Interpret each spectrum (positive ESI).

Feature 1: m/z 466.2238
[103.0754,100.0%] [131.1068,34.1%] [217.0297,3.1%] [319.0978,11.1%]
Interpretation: Small ions: 131.1068 C7H15O2+, 103.0754 C5H11O2+. Formula candidates: C22H37NNaO6S+, score 0.26. tR 533 s.

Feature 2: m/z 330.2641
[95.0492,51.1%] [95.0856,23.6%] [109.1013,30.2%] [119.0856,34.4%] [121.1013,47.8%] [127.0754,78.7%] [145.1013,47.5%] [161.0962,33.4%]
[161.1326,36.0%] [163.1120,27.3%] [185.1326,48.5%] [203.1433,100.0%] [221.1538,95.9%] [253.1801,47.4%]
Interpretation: Ion C18H36NO4+, likely [M+NH4]+ of C18H32O4; structure open. This scan alone may not settle the call. Estimated probability 0.84. tR 538 s.
Annotated peaks: 95.0492 C6H7O+; 95.0856 C7H11+; 109.1013 C8H13+; 119.0856 C9H11+; 121.1013 C9H13+; 127.0754 C7H11O2+; 145.1013 C11H13+; 161.0962 C11H13O+; 161.1326 C12H17+; 163.1120 C11H15O+; 253.1801 C15H25O3+

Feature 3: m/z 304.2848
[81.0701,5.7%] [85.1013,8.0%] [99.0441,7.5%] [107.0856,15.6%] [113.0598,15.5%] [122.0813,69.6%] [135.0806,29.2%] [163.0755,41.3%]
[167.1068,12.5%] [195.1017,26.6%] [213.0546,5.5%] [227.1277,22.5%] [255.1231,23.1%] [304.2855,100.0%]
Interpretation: Ion C17H38NO3+, likely [M+H]+ of C17H37NO3; structure open. tR 539 s.

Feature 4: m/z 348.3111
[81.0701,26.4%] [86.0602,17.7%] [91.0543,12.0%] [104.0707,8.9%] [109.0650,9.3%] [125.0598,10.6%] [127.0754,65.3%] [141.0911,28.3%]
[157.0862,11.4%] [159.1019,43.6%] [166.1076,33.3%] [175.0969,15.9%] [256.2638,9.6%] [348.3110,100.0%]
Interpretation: Tentative composition C19H42NO4+. Estimated probability 0.72. tR 544 s.
Annotated peaks: 81.0701 C6H9+; 86.0602 C4H8NO+; 91.0543 C7H7+; 104.0707 C4H10NO2+; 109.0650 C7H9O+; 125.0598 C7H9O2+; 127.0754 C7H11O2+; 141.0911 C8H13O2+; 157.0862 C8H13O3+; 159.1019 C8H15O3+; 166.1076 C6H16NO4+; 175.0969 C8H15O4+; 256.2638 C16H34NO+; 348.3110 C19H42NO4+ (precursor)

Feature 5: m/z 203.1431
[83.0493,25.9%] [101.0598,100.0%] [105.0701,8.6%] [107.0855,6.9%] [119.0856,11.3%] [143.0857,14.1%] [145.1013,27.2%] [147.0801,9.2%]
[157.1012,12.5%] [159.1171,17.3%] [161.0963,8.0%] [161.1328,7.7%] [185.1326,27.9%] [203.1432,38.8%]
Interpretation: Composition C14H19O+; not identified further. Estimated probability 1.00. tR 545 s.
Annotated peaks: 83.0493 C5H7O+; 105.0701 C8H9+; 107.0855 C8H11+; 119.0856 C9H11+; 143.0857 C11H11+; 145.1013 C11H13+; 147.0801 C10H11O+; 157.1012 C12H13+; 159.1171 C12H15+; 161.0963 C11H13O+; 161.1328 C12H17+; 185.1326 C14H17+; 203.1432 C14H19O+ (precursor)

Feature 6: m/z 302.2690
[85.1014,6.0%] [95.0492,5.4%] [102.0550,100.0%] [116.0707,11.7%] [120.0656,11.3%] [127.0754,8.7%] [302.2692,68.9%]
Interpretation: Tentatively CCCCCCCCCCCCCNC(C(=O)O)C(C)O or a related isomer (C17H35NO3, [M+H]+). Estimated probability 0.62. tR 546 s.
Annotated peaks: 85.1014 C6H13+; 95.0492 C6H7O+; 102.0550 C4H8NO2+; 116.0707 C5H10NO2+; 120.0656 C4H10NO3+; 127.0754 C7H11O2+; 302.2692 C17H36NO3+ (precursor)
Ranked candidates for C17H35NO3 [M+H]+: 0.62 CCCCCCCCCCCCCNC(C(=O)O)C(C)O; 0.38 other

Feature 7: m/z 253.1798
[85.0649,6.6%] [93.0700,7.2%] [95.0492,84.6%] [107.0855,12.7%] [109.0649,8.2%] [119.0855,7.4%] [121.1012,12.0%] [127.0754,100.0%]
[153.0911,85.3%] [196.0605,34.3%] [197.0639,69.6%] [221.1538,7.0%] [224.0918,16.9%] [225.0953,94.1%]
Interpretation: Ion C15H25O3+, likely [M+H]+ of C15H24O3; structure open. Estimated probability 0.71. tR 549 s.
Annotated peaks: 85.0649 C5H9O+; 93.0700 C7H9+; 95.0492 C6H7O+; 107.0855 C8H11+; 109.0649 C7H9O+; 119.0855 C9H11+; 121.1012 C9H13+; 127.0754 C7H11O2+; 153.0911 C9H13O2+; 221.1538 C14H21O2+

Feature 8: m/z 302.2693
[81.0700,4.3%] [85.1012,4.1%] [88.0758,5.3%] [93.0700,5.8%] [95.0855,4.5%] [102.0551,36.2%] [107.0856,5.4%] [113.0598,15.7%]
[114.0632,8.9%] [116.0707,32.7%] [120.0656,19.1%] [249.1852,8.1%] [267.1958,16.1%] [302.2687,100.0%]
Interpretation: Likely CCCCCCCCCCCCCNC(C(=O)O)C(C)O or a close isomer (C17H35NO3, [M+H]+). Estimated probability 0.75. tR 557 s.
Annotated peaks: 81.0700 C6H9+; 85.1012 C6H13+; 88.0758 C4H10NO+; 93.0700 C7H9+; 95.0855 C7H11+; 102.0551 C4H8NO2+; 107.0856 C8H11+; 113.0598 C6H9O2+; 116.0707 C5H10NO2+; 120.0656 C4H10NO3+; 302.2687 C17H36NO3+ (precursor)

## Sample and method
Source given for the study: environmental samples
Instrument: Q Exactive
Preparation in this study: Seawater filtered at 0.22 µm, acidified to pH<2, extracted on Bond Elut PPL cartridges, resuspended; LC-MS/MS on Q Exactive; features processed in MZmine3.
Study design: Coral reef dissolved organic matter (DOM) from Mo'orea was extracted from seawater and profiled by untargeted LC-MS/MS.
Method: Q Exactive LC-MS/MS, PPL extract
Material: seawater DOM (PPL extract)
Setting: coral reef, Mo'orea
Dataset: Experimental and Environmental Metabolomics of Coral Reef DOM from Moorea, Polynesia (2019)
